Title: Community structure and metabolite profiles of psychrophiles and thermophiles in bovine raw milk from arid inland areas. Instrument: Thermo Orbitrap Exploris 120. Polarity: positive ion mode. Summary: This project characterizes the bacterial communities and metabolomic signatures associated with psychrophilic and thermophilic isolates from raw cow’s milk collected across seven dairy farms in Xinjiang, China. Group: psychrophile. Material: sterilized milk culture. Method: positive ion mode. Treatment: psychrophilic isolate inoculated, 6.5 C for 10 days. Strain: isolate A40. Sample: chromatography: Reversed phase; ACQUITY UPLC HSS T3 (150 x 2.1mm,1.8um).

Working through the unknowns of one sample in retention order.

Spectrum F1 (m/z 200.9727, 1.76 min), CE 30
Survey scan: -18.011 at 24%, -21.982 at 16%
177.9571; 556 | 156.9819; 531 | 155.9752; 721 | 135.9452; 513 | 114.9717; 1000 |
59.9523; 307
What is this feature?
Likely inorganic or metal-containing ion. (p = 0.80)

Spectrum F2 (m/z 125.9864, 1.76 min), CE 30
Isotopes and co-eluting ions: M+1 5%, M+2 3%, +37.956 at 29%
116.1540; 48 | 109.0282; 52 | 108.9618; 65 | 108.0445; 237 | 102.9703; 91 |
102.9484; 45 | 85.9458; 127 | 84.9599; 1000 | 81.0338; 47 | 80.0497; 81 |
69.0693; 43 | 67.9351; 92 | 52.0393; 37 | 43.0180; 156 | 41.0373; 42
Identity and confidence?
Likely inorganic or metal-containing ion. (p = 0.80)

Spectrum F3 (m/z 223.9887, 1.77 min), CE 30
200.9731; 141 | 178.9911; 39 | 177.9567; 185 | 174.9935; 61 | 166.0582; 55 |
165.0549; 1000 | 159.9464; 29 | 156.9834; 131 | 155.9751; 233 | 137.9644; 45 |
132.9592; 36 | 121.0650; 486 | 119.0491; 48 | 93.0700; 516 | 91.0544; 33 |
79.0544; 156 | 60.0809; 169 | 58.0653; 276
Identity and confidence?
Unknown. The spectrum may be mixed.

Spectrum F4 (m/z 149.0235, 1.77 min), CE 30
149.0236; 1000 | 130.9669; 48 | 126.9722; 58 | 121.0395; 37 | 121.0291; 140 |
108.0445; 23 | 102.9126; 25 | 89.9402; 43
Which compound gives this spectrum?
Ion formula C8H5O3+; adduct and structure open. Possibly formed in the source. The spectrum may be mixed.

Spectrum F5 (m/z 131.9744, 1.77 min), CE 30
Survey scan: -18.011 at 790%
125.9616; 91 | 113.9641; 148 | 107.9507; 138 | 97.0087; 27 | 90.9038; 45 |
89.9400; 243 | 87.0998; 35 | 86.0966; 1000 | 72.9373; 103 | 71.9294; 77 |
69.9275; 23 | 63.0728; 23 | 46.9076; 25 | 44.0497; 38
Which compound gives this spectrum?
Likely iron adduct ion: FeC2H6NO2+. This scan alone may not settle the call. (p = 0.95)

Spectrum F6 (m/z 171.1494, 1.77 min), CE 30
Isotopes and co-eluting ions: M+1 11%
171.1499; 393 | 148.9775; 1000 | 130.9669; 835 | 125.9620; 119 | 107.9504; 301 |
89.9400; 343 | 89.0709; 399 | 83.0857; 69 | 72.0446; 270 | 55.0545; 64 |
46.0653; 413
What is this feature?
Best ion formula, uncertain: C9H19N2O+. Some main peaks are unassigned, so the spectrum may be mixed.

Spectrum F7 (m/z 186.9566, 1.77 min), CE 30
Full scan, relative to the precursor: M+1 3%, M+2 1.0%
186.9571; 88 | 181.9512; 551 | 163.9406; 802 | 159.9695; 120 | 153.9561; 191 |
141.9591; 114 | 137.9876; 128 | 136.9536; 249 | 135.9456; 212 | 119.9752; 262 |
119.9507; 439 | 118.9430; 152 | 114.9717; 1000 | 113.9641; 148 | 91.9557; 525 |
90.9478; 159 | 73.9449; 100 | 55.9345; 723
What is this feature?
Likely inorganic or metal-containing ion. (p = 0.80)

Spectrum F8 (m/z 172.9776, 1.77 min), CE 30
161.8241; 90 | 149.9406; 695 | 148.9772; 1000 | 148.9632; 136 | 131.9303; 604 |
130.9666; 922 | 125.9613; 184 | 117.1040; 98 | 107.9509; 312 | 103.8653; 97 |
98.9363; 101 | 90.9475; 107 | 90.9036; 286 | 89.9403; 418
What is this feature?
Likely inorganic or metal-containing ion. (p = 0.80) The spectrum may be mixed.

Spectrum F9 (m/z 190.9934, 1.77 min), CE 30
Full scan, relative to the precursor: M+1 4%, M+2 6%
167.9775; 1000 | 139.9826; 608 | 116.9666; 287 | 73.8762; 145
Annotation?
Likely inorganic or metal-containing ion. This scan alone may not settle the call. (p = 0.78)

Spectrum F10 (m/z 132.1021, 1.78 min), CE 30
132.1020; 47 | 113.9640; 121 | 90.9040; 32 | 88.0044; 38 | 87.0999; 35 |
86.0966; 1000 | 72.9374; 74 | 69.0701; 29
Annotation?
[M+H]+ of C6H13NO2; a weak lead is Isoleucine, CCC(C)C(N)C(=O)O or something close to it. Class: Carboxylic acids and derivatives. (p = 0.60) The spectrum may be mixed.
Ranked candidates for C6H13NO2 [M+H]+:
  Isoleucine, CCC(C)C(N)C(=O)O (60%)
  Leucine, CC(C)CC(N)C(=O)O (6%)
  something else (34%)
Peak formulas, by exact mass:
  132.1020 C6H14NO2+ (precursor)
  86.0966 C5H12N+ (loss of CH2O2)

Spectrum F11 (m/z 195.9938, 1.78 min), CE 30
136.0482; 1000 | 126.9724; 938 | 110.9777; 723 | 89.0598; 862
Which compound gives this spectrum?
Likely inorganic or metal-containing ion. (p = 0.80)

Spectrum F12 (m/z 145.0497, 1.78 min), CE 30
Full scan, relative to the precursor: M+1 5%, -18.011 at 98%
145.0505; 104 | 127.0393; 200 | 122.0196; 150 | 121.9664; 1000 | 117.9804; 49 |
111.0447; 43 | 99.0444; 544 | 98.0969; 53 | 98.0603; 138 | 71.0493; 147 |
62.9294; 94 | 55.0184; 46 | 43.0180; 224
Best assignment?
Ion formula C6H9O4+; adduct and structure open. Some main peaks are unassigned, so the spectrum may be mixed.

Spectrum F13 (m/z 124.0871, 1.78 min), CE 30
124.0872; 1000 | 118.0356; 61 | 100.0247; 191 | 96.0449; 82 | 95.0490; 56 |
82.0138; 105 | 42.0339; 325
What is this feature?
Best ion formula, uncertain: C6H10N3+.

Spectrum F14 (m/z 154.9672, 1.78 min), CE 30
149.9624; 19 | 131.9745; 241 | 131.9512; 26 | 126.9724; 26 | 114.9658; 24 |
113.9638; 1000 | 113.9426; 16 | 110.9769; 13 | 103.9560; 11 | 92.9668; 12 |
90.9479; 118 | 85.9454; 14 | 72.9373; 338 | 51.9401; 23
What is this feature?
Likely inorganic or metal-containing ion. (p = 0.80) The spectrum may be mixed.

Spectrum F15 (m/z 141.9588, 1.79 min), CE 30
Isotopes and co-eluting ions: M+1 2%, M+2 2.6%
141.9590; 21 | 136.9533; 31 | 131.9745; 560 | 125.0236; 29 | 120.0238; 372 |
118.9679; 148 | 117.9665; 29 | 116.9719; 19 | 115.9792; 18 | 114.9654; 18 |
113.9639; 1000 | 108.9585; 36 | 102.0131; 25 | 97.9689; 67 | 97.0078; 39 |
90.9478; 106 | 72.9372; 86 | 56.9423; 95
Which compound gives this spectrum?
Likely inorganic or metal-containing ion. (p = 0.80)

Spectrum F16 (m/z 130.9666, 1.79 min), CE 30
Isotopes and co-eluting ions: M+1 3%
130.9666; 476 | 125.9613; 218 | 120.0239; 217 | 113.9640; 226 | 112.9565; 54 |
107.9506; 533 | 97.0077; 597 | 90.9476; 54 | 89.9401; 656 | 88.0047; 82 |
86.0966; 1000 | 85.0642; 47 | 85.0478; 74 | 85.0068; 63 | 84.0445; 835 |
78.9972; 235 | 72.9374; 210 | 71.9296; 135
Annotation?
Unknown.

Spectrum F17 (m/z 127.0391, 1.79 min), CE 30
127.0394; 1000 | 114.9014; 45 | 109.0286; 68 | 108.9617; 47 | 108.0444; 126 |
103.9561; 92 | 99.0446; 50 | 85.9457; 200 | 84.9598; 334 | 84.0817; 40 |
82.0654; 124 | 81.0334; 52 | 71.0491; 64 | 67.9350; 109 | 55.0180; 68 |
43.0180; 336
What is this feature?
By mass alone: 109.0286 C6H5O2+, 99.0446 C5H7O2+, 81.0334 C5H5O+, 71.0491 C4H7O+, 55.0180 C3H3O+, 43.0180 C2H3O+. The spectrum may be mixed.

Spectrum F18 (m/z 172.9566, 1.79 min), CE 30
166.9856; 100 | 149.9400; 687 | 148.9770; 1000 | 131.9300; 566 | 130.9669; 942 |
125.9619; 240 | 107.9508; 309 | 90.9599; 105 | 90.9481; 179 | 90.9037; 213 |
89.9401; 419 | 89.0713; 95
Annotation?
Likely inorganic or metal-containing ion. (p = 0.80) The spectrum may be mixed.

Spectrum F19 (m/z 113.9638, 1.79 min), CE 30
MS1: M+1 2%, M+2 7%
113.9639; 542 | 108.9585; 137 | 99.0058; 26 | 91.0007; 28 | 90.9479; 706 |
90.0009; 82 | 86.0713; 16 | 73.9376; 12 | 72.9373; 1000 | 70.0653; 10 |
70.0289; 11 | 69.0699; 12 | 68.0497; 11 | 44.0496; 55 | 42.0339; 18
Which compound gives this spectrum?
Likely iron adduct ion: FeC2H4NO+. (p = 0.97)

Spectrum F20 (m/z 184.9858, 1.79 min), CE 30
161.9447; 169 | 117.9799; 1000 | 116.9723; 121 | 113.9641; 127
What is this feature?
Likely inorganic or metal-containing ion. (p = 0.65) The spectrum may be mixed.

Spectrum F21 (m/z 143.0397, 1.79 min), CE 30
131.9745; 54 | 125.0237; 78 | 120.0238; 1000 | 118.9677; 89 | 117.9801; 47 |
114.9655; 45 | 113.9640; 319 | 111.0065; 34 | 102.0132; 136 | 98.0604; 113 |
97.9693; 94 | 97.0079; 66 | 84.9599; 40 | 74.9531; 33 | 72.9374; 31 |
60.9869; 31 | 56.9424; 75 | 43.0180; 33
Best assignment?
By mass alone: 98.0604 C5H8NO+. The spectrum may be mixed.

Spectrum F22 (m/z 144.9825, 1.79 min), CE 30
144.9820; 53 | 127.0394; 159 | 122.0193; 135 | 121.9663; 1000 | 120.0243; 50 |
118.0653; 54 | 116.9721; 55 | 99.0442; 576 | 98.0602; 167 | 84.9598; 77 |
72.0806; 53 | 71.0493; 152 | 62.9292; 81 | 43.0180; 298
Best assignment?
Likely inorganic or metal-containing ion. This scan alone may not settle the call. (p = 0.78) The spectrum may be mixed.

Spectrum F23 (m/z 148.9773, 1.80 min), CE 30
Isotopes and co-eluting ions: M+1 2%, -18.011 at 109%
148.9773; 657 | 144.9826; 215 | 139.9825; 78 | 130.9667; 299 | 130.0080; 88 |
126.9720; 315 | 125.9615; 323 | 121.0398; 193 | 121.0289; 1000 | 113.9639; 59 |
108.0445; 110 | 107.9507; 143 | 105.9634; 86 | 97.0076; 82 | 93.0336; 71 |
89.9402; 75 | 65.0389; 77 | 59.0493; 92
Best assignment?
Likely iron adduct ion: FeC3H6N2Na+. This scan alone may not settle the call. (p = 0.94)

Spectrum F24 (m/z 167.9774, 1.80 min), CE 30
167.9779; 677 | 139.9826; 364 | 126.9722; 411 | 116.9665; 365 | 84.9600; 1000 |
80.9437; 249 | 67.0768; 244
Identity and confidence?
Likely inorganic or metal-containing ion. (p = 0.80)

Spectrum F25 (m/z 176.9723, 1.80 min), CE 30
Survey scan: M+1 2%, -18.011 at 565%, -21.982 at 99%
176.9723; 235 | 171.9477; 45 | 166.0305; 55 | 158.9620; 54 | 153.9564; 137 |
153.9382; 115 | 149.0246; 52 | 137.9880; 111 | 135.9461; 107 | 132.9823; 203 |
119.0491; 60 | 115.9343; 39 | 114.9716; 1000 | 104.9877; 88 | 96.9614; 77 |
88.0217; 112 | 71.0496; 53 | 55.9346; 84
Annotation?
Likely inorganic or metal-containing ion. (p = 0.80)
